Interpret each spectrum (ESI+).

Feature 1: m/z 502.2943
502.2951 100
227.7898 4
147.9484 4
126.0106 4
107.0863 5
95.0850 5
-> Ion formula probably C27H45NNaO4S+. Another ion of the same compound would help confirm this. RT = 4.7 min.
Peak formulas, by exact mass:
95.0850 = C7H11+
107.0863 = C8H11+
502.2951 = C27H45NNaO4S+ (precursor)

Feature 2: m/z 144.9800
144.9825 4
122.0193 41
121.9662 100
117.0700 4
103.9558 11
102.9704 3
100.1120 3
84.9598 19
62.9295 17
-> Reads as inorganic or metal-containing ion. RT = 4.7 min

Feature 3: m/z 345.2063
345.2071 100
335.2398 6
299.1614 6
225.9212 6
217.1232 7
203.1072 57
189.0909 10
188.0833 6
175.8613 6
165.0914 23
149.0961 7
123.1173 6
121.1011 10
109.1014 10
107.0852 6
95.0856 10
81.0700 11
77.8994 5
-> Ion formula probably C21H29O4+. RT = 4.7 min.
Peak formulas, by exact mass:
81.0700 = C6H9+
95.0856 = C7H11+
107.0852 = C8H11+
109.1014 = C8H13+
121.1011 = C9H13+
123.1173 = C9H15+
149.0961 = C10H13O+
165.0914 = C10H13O2+
188.0833 = C12H12O2+•
189.0909 = C12H13O2+
203.1072 = C13H15O2+
217.1232 = C14H17O2+
345.2071 = C21H29O4+ (precursor)

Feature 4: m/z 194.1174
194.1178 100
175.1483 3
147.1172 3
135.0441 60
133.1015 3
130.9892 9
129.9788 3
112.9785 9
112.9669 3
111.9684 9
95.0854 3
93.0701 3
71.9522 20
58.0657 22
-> Likely formula C11H16NO2 ([M]+, ion C11H16NO2+). RT = 4.7 min.
Peak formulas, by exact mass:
58.0657 = C3H8N+
93.0701 = C7H9+
95.0854 = C7H11+
133.1015 = C10H13+
135.0441 = C8H7O2+
194.1178 = C11H16NO2+ (precursor)
Structure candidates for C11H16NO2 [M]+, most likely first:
(4-carboxyphenyl)methyl-trimethylazanium, C[N+](C)(C)Cc1ccc(C(=O)O)cc1: 48%
(3-carboxyphenyl)methyl-trimethylazanium, C[N+](C)(C)Cc1cccc(C(=O)O)c1: 3%
not listed: 49%

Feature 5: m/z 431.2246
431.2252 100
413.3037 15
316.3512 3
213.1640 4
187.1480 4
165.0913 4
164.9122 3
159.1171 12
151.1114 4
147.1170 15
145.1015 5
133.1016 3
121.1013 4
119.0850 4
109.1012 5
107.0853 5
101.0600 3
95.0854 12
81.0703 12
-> Ion formula probably C25H35O4S+. RT = 4.7 min.
Peak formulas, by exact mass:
81.0703 = C6H9+
95.0854 = C7H11+
101.0600 = C5H9O2+
107.0853 = C8H11+
109.1012 = C8H13+
119.0850 = C9H11+
121.1013 = C9H13+
133.1016 = C10H13+
145.1015 = C11H13+
147.1170 = C11H15+
151.1114 = C10H15O+
159.1171 = C12H15+
165.0913 = C10H13O2+
187.1480 = C14H19+
213.1640 = C16H21+
431.2252 = C25H35O4S+ (precursor)

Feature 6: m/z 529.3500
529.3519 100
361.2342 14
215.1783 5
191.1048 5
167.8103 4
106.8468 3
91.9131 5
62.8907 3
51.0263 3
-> Ion formula probably C30H50NaO6+. RT = 4.8 min

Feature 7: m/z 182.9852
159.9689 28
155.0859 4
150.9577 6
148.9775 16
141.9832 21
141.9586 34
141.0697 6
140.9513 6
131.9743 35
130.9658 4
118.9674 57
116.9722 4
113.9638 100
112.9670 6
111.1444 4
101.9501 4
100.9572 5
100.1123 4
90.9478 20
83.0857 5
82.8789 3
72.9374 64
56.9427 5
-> Reads as inorganic or metal-containing ion. RT = 4.8 min

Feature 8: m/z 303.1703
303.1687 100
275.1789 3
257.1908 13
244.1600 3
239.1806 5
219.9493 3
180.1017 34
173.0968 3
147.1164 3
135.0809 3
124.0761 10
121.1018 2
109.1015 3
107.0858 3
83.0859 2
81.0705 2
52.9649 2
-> By mass alone: 147.1164 C11H15+, 135.0809 C9H11O+, 124.0761 C7H10NO+, 121.1018 C9H13+, 109.1015 C8H13+, 107.0858 C8H11+, 83.0859 C6H11+, 81.0705 C6H9+. No formula scored well. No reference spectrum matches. RT = 4.8 min

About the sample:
Sample origin: Rattus norvegicus
MS platform: Q Exactive
Study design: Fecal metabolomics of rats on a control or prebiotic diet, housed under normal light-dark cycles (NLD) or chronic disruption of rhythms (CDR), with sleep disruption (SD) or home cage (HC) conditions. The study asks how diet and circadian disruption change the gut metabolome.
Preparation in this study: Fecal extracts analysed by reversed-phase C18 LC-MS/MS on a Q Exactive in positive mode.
Setting: chronic disruption of rhythms
Material: feces
Treatment: prebiotic diet
Study: ONR Primary - Rat - fecal
